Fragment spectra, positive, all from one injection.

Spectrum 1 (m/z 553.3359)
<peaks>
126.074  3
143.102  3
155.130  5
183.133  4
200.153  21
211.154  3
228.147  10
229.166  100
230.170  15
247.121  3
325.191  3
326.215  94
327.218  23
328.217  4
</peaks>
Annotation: C26H45N6O7+; most likely C26H44N6O7 as [M+H]+. No structure assigned. A better scan would help confirm this. Retention 3.1 min.
Peaks:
  m/z 155.130 C7H15N4+
  m/z 200.153 C8H18N5O+
  m/z 228.147 C9H18N5O2+
  m/z 229.166 C10H21N4O2+
  m/z 326.215 C21H28NO2+
Chance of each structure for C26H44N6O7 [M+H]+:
  CCC(C)C(NC(=O)C(N)CC(N)=O)C(=O)N1CCCC1C(=O)N1CCCC1C(=O)NC(CC(C)C)C(=O)O, p=0.06
  CC(C)CC(NC(=O)C1CCCN1C(=O)C1CCCN1C(=O)C(NC(=O)C(N)CCC(N)=O)C(C)C)C(=O)O (in silico), p=0.05
  CCC(C)C(NC(=O)C1CCCN1C(=O)C1CCCN1C(=O)C(NC(=O)C(N)CC(N)=O)C(C)CC)C(=O)O (in silico), p=0.03
  something else, p=0.86

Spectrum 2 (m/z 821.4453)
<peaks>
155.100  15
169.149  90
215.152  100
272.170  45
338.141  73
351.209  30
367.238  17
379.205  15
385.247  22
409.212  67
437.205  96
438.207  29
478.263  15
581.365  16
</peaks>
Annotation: C38H61N8O12+; most likely C38H60N8O12 as [M+H]+. No structure assigned. A better scan would help confirm this. Retention 3.4 min.
Peaks:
  m/z 215.152 C9H19N4O2+
Chance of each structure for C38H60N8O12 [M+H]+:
  CC(C)CC(NC(=O)C(NC(=O)C1CCCN1C(=O)C(CCC(=O)O)NC(=O)C1CCC(=O)N1)C(C)C)C(=O)NCC(=O)N1CCCC1C(=O)NC(C(=O)O)C(C)C (in silico), p=0.16
  something else, p=0.84

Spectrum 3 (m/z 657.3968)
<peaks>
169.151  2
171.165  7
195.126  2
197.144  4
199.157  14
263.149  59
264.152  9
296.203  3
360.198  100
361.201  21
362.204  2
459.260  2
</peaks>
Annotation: [M+H]+ of C34H52N6O7; probably CC(C)C(N)C(=O)NC(C(=O)NC(C(=O)N1CCCC1C(=O)N1CCCC1C(=O)NC(Cc1ccccc1)C(=O)O)C(C)C)C(C)C or a near isomer. Retention 3.6 min.
Peaks:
  m/z 199.157 C9H19N4O+
  m/z 360.198 C24H26NO2+
Chance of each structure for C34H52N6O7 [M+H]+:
  CC(C)C(N)C(=O)NC(C(=O)NC(C(=O)N1CCCC1C(=O)N1CCCC1C(=O)NC(Cc1ccccc1)C(=O)O)C(C)C)C(C)C, p=0.76
  something else, p=0.24

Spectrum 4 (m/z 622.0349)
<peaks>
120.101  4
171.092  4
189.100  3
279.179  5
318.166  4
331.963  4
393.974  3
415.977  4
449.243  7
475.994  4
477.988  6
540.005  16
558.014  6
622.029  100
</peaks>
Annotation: Likely inorganic or metal-containing ion. A better scan would help confirm this. Retention 3.7 min.

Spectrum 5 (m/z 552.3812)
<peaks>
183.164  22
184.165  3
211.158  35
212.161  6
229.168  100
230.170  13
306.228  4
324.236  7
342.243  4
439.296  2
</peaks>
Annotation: Tentative composition C28H50N5O6+. A better scan would help confirm this. Retention 3.9 min.
Peaks:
  m/z 211.158 C10H19N4O+
  m/z 229.168 C10H21N4O2+
Chance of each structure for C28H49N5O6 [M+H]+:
  CCC(C)C(N)C(=O)N1CCCC1C(=O)NC(C(=O)N1CCCC1C(=O)NC(C(=O)O)C(C)CC)C(C)CC (in silico), p=0.10
  CC(C)CC(N)C(=O)N1CCCC1C(=O)NC(CC(C)C)C(=O)N1CCCC1C(=O)NC(CC(C)C)C(=O)O, p=0.03
  something else, p=0.87

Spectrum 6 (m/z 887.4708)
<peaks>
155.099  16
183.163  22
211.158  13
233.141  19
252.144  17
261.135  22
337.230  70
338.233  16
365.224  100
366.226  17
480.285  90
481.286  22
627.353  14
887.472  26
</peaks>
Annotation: C46H63N8O10+; most likely C46H62N8O10 as [M+H]+. No structure assigned. A better scan would help confirm this. Retention 3.9 min.
Peaks:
  m/z 211.158 C10H19N4O+
  m/z 887.472 C46H63N8O10+ (precursor)
Chance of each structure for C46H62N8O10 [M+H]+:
  CCC(C)C(NC(=O)C1CCCN1C(=O)CNC(=O)C1CCCN1C(=O)C(Cc1ccccc1)NC(=O)C1CCCN1C(=O)C(N)Cc1ccc(O)cc1)C(=O)N1CCCC1C(=O)O, p=0.29
  something else, p=0.71

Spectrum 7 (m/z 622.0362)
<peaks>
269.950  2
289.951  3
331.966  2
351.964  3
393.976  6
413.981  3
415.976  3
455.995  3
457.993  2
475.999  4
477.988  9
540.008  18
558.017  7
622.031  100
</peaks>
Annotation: Likely inorganic or metal-containing ion. Retention 5.9 min.

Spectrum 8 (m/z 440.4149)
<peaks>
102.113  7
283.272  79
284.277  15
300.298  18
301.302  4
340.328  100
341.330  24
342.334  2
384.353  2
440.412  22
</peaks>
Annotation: Tentative composition C27H54NO3+. A better scan would help confirm this. Some main peaks are unassigned, so the spectrum may be mixed. Retention 8.0 min.

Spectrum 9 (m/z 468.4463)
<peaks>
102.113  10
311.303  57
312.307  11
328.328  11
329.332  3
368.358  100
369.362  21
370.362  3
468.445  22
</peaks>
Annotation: Tentative composition C29H58NO3+. A better scan would help confirm this. Retention 8.8 min.

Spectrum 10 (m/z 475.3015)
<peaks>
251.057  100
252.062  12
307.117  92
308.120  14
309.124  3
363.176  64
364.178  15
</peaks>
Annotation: Tentative composition C28H44O4P+. A better scan would help confirm this. Some main peaks are unassigned, so the spectrum may be mixed. Retention 8.9 min.

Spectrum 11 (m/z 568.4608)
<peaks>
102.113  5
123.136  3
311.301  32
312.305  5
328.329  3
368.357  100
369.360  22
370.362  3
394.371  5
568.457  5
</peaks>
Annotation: C33H62NO6+; most likely C33H61NO6 as [M+H]+. No structure assigned. Retention 8.9 min.
Peaks:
  m/z 368.357 C23H46NO2+
  m/z 394.371 C25H48NO2+
  m/z 568.457 C33H62NO6+ (precursor)
Chance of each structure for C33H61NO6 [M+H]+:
  CCCCCCCCCCCCCCCCCC(=O)OCCN1C(C)(C)CC(OC(=O)CCC(=O)O)CC1(C)C (in silico), p=0.22
  something else, p=0.78

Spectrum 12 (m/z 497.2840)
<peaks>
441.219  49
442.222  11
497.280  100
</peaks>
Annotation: C28H43NaO4P+; most likely C28H43O4P as [M+Na]+. No structure assigned. This ion alone may not settle the call. Retention 8.9 min.
Peaks:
  m/z 441.219 C24H35NaO4P+ (C4H8 lost)
  m/z 497.280 C28H43NaO4P+ (precursor)

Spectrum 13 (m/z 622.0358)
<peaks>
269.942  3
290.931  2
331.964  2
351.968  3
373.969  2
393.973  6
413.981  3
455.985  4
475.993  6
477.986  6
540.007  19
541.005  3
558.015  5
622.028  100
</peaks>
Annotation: Likely inorganic or metal-containing ion. A better scan would help confirm this. Retention 9.0 min.

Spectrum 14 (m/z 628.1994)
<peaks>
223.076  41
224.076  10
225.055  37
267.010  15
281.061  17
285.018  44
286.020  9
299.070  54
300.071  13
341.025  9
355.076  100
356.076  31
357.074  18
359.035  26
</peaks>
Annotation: Likely siloxane background ion. A better scan would help confirm this. Retention 10.2 min.

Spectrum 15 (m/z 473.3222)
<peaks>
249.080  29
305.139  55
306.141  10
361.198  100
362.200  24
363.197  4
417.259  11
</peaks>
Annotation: Tentative composition C29H46O3P+. A better scan would help confirm this. Retention 10.5 min.

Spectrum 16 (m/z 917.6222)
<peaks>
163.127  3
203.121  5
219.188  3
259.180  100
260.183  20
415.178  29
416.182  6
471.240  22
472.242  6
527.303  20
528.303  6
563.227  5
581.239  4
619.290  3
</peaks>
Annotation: Tentative composition C56H85O10+. A better scan would help confirm this. Some main peaks are unassigned, so the spectrum may be mixed. Retention 10.8 min.

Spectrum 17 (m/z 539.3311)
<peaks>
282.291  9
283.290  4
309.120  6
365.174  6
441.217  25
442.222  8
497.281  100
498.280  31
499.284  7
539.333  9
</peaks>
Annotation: C31H49NaO4P+; most likely C31H49O4P as [M+Na]+. No structure assigned. This ion alone may not settle the call. Retention 11.0 min.
Peaks:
  m/z 441.217 C24H35NaO4P+ (C7H14 lost)
  m/z 497.281 C28H43NaO4P+ (C3H6 lost)
  m/z 539.333 C31H49NaO4P+ (precursor)

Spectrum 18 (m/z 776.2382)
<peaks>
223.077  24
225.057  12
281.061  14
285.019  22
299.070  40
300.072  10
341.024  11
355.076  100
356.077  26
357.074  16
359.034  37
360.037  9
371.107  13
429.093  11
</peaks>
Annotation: Likely siloxane background ion. A better scan would help confirm this. Retention 11.2 min.

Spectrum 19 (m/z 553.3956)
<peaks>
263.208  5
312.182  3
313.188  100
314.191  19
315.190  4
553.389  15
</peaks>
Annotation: Tentative composition C30H58NaO5S+. A better scan would help confirm this. Retention 11.4 min.
Peaks:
  m/z 263.208 C14H31O2S+
  m/z 313.188 C17H29O3S+
  m/z 553.389 C30H58NaO5S+ (precursor)
Chance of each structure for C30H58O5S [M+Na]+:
  Didodecyl 3,3'-sulphinylbispropionate, CCCCCCCCCCCCOC(=O)CC[S+]([O-])CCC(=O)OCCCCCCCCCCCC, p=0.20
  something else, p=0.80

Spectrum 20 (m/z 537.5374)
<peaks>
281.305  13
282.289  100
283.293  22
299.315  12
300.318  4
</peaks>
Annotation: Tentative composition C34H69N2O2+. A better scan would help confirm this. Retention 11.7 min.

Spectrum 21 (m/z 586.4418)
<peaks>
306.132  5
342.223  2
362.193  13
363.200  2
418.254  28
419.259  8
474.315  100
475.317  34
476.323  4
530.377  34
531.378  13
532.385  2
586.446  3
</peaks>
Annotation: C36H61NO3P+; most likely C36H60NO3P as [M+H]+. No structure assigned. Likely class: Benzene and substituted derivatives. Retention 11.8 min.
Peaks:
  m/z 362.193 C20H29NO3P+
  m/z 418.254 C24H37NO3P+
  m/z 474.315 C28H45NO3P+
  m/z 530.377 C32H53NO3P+ (C4H8 lost)
  m/z 586.446 C36H61NO3P+ (precursor)
Chance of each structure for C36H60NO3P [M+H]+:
  CCCCN(CCCC)P(=O)(Oc1ccc(C(C)(C)C)cc1C(C)(C)C)Oc1ccc(C(C)(C)C)cc1C(C)(C)C (in silico), p=0.11
  CC(C)(C)c1cc(C(C)(C)C)c(OP(N)(=O)Oc2c(C(C)(C)C)cc(C(C)(C)C)cc2C(C)(C)C)c(C(C)(C)C)c1 (in silico), p=0.03
  something else, p=0.86

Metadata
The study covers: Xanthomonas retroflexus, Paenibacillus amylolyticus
MS platform: microTOF LC
Medium: 50% tryptic soy agar
Extract: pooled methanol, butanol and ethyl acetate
Time: 24 h
Project: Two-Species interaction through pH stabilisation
